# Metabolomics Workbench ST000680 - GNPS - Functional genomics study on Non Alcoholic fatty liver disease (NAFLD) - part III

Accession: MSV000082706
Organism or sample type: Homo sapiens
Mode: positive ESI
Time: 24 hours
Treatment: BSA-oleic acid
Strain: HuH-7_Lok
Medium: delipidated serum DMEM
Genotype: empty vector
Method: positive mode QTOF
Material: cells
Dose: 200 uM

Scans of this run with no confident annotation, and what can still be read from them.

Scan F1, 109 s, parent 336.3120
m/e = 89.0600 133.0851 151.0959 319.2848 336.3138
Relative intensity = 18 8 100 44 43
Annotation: Tentatively Triethylene Glycol Monododecyl Ether, CCCCCCCCCCCCOCCOCCOCCO or a related isomer (C18H38O4, [M+NH4]+). Likely class: Organooxygen compounds. (p = 0.70).
Candidates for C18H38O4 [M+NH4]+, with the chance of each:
  Triethylene Glycol Monododecyl Ether, CCCCCCCCCCCCOCCOCCOCCO (0.70)
  2-[2-[2-(10-methylundecoxy)ethoxy]ethoxy]ethanol, CC(C)CCCCCCCCCOCCOCCOCCO (0.06)
  2-[2-[2-(3-methylundecoxy)ethoxy]ethoxy]ethanol, CCCCCCCCC(C)CCOCCOCCOCCO (0.05)
  2-[2-[2-(9-methylundecoxy)ethoxy]ethoxy]ethanol, CCC(C)CCCCCCCCOCCOCCOCCO (0.04)
  2-[2-[2-(5-methylundecoxy)ethoxy]ethoxy]ethanol, CCCCCCC(C)CCCCOCCOCCOCCO (0.03)
  none of these (0.12)
Fragment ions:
  151.0959 C6H15O4+
  319.2848 C18H39O4+ (loss of NH3)
  336.3138 C18H42NO4+ (precursor)

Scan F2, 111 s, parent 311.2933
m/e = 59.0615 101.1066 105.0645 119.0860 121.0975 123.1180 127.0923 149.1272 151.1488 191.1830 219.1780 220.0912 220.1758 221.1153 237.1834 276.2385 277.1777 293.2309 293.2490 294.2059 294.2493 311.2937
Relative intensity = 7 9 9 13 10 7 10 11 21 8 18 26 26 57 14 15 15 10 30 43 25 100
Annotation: Best ion formula, uncertain: C20H39O2+. This scan alone may not settle the call.

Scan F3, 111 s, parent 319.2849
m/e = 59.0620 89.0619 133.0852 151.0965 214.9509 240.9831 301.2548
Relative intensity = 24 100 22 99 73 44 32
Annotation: Best ion formula, uncertain: C18H39O4+.

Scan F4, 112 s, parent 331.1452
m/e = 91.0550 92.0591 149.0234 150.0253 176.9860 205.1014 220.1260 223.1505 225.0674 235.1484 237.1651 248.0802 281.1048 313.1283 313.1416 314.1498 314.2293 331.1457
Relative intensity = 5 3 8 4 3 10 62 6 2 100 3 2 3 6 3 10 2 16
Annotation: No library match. Tentative formulas, best first: C18H20FN2O3+ (62% of fragment height).

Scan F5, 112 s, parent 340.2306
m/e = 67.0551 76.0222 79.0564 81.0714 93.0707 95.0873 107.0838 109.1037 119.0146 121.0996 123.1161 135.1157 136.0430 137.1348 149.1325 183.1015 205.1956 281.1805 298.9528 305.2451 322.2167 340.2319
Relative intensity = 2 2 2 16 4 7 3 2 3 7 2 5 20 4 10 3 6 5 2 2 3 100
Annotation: Ion formula C19H34NO2S+; adduct and structure open. This scan alone may not settle the call.

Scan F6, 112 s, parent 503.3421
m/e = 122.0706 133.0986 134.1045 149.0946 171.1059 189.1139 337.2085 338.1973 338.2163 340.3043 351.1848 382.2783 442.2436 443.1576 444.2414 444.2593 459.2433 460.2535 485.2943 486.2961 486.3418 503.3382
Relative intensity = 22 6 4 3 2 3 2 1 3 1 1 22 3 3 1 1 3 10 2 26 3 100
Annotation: C28H47N4O2S+; most likely C28H47N4O2S as [M]+. No structure assigned. Likely class: Diazines. This scan alone may not settle the call. (p = 0.78).
Candidates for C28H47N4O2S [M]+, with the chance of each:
  CCCCCCCCCCCCCCCC(=O)OCCc1sc[n+](Cc2cnc(C)nc2N)c1C (in silico) (0.12)
  CCCCCCCCCCCCCCCC(=O)Nc1nc(C)ncc1C[n+]1csc(CCO)c1C (in silico) (0.04)
  none of these (0.84)
Fragment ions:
  122.0706 C6H8N3+
  149.0946 C8H11N3+•
  189.1139 C10H13N4+
  338.2163 C19H32NO2S+
  340.3043 C21H42NS+
  351.1848 C17H27N4O2S+
  382.2783 C22H40NO2S+
  503.3382 C28H47N4O2S+ (precursor)

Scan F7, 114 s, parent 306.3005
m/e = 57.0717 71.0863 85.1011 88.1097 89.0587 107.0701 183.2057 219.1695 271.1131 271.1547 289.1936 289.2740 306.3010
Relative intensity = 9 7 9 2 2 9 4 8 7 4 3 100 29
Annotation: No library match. No confident formula. Losses from the precursor: NH3 to 289.2740. Low-mass fragments fit 107.0701 C4H11O3+, 85.1011 C6H13+, 71.0863 C5H11+.

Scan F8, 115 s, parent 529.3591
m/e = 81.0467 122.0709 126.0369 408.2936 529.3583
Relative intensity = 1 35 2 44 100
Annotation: C30H49N4O2S+; most likely C30H49N4O2S as [M]+. No structure assigned. Likely class: Diazines. (p = 0.88).
Candidates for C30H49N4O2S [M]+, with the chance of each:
  CCCCCCCCC=CCCCCCCCC(=O)OCCc1sc[n+](Cc2cnc(C)nc2N)c1C (in silico) (0.14)
  none of these (0.86)
Fragment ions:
  122.0709 C6H8N3+
  126.0369 C6H8NS+
  408.2936 C24H42NO2S+
  529.3583 C30H49N4O2S+ (precursor)

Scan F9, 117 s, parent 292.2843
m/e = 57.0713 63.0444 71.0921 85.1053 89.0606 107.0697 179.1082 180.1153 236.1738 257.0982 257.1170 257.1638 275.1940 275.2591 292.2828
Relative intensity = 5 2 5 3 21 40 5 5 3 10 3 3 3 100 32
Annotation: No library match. No confident formula. Low-mass fragments fit 107.0697 C4H11O3+, 89.0606 C4H9O2+. Commonly read as 89.0606 (polyethylene glycol unit), though other structures fit.

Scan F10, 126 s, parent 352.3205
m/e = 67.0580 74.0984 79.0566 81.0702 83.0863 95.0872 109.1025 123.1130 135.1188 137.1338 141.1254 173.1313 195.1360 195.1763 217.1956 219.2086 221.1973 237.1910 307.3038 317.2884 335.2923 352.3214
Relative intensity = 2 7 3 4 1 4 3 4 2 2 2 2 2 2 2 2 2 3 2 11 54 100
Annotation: Ion formula C22H42NO2+; adduct and structure open. This scan alone may not settle the call.

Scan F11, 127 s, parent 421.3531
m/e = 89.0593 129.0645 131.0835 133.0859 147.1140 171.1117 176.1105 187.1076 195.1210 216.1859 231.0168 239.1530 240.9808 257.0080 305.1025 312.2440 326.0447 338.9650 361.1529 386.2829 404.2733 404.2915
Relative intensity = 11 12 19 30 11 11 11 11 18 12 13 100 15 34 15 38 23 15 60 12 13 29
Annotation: Best ion formula, uncertain: C23H49O6+. Another ion of the same compound would help confirm this.

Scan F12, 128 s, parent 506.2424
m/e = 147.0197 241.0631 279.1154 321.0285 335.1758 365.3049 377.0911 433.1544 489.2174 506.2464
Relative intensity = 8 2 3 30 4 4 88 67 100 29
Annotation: C23H42NO7P2+; most likely C23H38O7P2 as [M+NH4]+. No structure assigned. (p = 0.81).
Candidates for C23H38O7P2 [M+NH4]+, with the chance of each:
  CC(C)(C)c1cc(C(C)(C)C)c(OP2OCC3(CO2)COP(=O)(O)OC3)c(C(C)(C)C)c1 (in silico) (0.18)
  none of these (0.82)
Fragment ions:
  147.0197 C5H8O3P+
  321.0285 C11H15O7P2+
  377.0911 C15H23O7P2+
  433.1544 C19H31O7P2+ (loss of C4H11N)
  489.2174 C23H39O7P2+ (loss of NH3)
  506.2464 C23H42NO7P2+ (precursor)

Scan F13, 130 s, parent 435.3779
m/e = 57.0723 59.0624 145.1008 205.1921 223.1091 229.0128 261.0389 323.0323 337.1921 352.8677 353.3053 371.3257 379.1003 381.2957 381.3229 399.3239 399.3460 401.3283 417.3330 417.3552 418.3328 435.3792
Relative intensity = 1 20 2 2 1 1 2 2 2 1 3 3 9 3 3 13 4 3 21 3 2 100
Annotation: Best ion formula, uncertain: C23H51N2O5+. Another ion of the same compound would help confirm this.

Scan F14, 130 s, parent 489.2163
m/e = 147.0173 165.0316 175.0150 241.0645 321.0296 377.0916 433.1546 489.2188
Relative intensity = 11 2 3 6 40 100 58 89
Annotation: Best ion formula, uncertain: C23H39O7P2+. Another ion of the same compound would help confirm this. (p = 0.79).
Fragment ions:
  321.0296 C11H15O7P2+
  377.0916 C15H23O7P2+
  433.1546 C19H31O7P2+ (loss of C4H8)
  489.2188 C23H39O7P2+ (precursor)

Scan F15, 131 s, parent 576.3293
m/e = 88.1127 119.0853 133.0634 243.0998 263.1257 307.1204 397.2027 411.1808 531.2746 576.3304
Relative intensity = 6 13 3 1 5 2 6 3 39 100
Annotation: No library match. No confident formula. Low-mass fragments fit 119.0853 C9H11+, 88.1127 C5H14N+.

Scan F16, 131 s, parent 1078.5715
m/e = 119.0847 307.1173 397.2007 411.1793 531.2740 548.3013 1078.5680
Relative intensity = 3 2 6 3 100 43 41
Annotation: Best ion formula, uncertain: C66H80NO12+. Another ion of the same compound would help confirm this. Much of the strong signal is not assigned to this ion.

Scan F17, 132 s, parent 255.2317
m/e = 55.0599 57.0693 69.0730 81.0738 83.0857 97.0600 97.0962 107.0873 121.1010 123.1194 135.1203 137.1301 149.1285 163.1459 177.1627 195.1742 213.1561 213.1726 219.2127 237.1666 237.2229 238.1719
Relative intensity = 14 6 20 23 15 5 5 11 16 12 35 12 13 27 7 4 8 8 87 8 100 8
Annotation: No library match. No confident formula. Low-mass fragments fit 83.0857 C6H11+, 57.0693 C4H9+.

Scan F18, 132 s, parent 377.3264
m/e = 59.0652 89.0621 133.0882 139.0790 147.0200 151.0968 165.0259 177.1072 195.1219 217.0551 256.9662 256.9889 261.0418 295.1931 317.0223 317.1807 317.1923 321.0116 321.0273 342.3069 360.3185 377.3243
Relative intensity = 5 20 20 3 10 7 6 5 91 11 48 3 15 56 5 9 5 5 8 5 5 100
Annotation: C21H45O5+; most likely C21H44O5 as [M+H]+. No structure assigned.

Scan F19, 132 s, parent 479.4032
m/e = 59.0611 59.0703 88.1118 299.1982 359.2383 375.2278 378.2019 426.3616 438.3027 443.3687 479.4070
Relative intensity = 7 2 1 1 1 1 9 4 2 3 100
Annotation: Best ion formula, uncertain: C25H55N2O6+. Another ion of the same compound would help confirm this.

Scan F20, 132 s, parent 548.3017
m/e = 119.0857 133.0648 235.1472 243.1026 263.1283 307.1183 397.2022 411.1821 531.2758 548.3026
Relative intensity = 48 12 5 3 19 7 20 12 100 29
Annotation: C33H42NO6+; most likely C33H38O6 as [M+NH4]+. No structure assigned. (p = 0.90).
Fragment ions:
  119.0857 C9H11+
  133.0648 C9H9O+
  235.1472 C18H19+
  263.1283 C15H19O4+
  307.1183 C16H19O6+
  397.2022 C24H29O5+
  411.1821 C24H27O6+
  531.2758 C33H39O6+ (loss of NH3)
  548.3026 C33H42NO6+ (precursor)

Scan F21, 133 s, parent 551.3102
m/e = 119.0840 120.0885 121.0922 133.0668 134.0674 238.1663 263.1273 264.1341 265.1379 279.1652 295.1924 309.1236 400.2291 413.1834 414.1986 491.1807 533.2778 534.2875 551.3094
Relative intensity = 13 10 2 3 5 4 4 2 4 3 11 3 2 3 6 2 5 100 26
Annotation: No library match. No confident formula.

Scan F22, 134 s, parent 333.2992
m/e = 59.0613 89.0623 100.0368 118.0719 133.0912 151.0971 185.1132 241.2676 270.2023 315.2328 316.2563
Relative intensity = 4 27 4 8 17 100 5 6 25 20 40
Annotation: Ion formula C19H41O4+; adduct and structure open. This scan alone may not settle the call.
